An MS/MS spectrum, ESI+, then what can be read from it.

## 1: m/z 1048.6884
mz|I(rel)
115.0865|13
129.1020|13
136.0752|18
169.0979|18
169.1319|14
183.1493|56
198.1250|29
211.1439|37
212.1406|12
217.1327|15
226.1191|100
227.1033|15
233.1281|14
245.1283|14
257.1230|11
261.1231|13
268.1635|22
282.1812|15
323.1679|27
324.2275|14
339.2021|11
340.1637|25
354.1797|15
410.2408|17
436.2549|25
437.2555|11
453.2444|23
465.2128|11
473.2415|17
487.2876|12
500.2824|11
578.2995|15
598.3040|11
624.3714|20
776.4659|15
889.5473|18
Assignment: Fragments with one fitting formula: 129.1020 C6H13N2O+, 115.0865 C5H11N2O+. tR 5.1 min.

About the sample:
Organism: Homo sapiens
Acquired on: maXis
Clinical group: healthy
Extract: methanol-water (4:1)
Material: breast milk
Method: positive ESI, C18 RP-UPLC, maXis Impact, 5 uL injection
